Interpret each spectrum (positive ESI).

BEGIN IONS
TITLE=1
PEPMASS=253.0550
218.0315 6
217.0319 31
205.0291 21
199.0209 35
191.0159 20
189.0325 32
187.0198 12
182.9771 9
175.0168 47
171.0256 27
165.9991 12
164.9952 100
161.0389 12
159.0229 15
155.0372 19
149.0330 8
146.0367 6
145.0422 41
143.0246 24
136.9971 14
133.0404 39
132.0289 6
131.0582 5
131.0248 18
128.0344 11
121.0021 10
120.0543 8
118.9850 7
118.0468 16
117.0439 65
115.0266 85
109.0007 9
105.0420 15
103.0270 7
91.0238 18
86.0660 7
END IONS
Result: Small ions: 128.0344 C5H6NO3+. Formula: undetermined. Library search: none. RT 75 s.

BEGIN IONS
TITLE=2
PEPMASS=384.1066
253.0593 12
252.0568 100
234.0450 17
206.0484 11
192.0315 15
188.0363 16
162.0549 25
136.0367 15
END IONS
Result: Tentative formulas, best first: C16H22N3O4S2+ (100% of fragment height). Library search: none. RT 39 s.

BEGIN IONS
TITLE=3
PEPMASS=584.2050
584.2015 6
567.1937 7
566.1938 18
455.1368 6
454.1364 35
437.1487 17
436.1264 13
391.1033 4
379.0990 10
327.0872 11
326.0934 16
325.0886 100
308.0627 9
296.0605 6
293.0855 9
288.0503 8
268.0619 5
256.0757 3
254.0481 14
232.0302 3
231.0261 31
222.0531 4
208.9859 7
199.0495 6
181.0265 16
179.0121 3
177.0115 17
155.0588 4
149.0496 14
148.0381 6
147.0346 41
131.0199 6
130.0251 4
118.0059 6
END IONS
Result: Mass differences fit H2O to 566.1938. Formula: undetermined. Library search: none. RT 94 s.

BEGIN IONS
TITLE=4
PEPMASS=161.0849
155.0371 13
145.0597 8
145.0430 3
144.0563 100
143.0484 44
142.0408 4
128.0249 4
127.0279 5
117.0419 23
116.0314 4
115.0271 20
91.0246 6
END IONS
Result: Probably not a sample metabolite as such: calcium adduct ion, CaC6H17O2+. Estimated probability 0.61. RT 76 s.

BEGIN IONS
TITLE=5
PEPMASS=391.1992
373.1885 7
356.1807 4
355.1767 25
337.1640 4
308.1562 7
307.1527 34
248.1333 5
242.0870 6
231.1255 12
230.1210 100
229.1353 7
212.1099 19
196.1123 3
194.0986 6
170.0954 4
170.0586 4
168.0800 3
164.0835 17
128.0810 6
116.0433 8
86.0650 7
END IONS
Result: Mass differences fit 2 H2O to 355.1767. Small ions: 128.0810 C5H10N3O+. Formula: undetermined. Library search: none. RT 64 s.

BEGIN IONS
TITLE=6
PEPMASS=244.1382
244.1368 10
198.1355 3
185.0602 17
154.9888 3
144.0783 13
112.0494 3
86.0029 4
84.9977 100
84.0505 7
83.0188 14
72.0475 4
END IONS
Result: Tentative formulas, best first: C12H22NO2S+ (26% of fragment height). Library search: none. RT 61 s.

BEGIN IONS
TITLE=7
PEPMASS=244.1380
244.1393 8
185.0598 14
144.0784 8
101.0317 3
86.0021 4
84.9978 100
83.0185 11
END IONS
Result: Tentative formulas, best first: C12H22NO2S+ (42% of fragment height). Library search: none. RT 60 s.

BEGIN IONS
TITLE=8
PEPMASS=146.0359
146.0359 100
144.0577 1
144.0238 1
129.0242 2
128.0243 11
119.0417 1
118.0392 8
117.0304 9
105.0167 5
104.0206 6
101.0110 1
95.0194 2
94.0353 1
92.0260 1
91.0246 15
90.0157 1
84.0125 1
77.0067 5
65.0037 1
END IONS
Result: Mass differences fit H2O to 128.0243. Small ions: 118.0392 C6H4N3+. Formula: undetermined. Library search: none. RT 65 s.

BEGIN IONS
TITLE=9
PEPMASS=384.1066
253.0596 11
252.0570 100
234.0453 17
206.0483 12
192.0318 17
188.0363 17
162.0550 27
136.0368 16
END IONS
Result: Tentative formulas, best first: C16H22N3O4S2+ (98% of fragment height). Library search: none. RT 44 s.

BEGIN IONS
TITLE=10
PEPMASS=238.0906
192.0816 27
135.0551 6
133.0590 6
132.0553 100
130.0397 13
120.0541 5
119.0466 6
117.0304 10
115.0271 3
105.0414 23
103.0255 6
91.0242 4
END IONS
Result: Formula: undetermined. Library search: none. RT 59 s.

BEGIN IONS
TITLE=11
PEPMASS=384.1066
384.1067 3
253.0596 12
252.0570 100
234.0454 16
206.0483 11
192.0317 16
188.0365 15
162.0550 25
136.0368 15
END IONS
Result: Tentative formulas, best first: C16H22N3O4S2+ (100% of fragment height). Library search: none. RT 41 s.

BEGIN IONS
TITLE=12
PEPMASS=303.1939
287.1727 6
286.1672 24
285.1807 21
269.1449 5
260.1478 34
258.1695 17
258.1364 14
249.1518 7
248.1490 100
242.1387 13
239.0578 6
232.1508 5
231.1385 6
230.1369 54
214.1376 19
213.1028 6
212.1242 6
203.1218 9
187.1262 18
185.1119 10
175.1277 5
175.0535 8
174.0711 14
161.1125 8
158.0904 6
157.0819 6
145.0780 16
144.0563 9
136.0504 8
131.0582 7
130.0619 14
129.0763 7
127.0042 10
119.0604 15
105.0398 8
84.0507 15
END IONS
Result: Mass differences fit NH3 to 286.1672, C2H7N to 258.1364. Formula: undetermined. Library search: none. RT 91 s.

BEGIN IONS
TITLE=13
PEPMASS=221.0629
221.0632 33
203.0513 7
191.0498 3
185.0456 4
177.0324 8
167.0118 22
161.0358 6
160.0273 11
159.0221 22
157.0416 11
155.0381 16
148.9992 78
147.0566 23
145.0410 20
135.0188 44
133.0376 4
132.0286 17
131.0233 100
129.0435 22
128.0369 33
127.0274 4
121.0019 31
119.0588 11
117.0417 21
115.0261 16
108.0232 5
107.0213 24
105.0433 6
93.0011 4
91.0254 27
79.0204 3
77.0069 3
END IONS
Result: Probably not a sample metabolite as such: calcium adduct ion, CaC6H17N2O2S+. Estimated probability 0.55. RT 109 s.

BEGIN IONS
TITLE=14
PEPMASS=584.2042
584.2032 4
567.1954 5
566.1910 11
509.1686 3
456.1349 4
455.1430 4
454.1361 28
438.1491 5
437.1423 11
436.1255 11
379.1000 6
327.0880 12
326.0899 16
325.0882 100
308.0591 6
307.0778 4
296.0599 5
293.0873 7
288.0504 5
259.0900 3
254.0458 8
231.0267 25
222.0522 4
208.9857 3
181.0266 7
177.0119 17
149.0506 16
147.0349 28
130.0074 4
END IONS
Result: Mass differences fit H2O to 566.1910. Tentative formulas, best first: C30H29F3N3O6+ (100% of fragment height). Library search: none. RT 99 s.

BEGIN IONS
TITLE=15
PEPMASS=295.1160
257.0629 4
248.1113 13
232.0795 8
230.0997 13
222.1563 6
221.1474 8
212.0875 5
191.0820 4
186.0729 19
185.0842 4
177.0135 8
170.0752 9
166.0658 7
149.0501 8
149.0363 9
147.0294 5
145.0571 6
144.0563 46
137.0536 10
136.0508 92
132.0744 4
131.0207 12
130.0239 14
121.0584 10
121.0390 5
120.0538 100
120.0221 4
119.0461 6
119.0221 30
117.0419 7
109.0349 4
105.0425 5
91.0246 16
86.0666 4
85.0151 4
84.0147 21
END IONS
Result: Formula: undetermined. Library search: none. RT 91 s.

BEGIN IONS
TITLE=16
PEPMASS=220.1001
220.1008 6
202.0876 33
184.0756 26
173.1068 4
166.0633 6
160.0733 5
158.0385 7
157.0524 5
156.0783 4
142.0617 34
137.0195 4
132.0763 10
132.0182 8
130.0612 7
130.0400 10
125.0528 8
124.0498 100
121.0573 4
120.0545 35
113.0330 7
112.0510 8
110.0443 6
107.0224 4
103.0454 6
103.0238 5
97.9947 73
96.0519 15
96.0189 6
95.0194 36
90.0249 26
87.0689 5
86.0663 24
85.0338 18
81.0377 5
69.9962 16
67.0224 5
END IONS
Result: Formula: undetermined. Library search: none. RT 40 s.

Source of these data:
Source: Bondarzewia occidentalis
MS platform: impact HD
Study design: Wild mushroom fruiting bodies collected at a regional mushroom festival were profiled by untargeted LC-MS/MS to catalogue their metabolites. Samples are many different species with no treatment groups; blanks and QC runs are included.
Run details: extract: methanol; material: mushroom fruiting body tissue; setting: wild collected, mushroom festival, rural
Dataset: Mount Pisgah Mushrooms 2019 Samples
Repository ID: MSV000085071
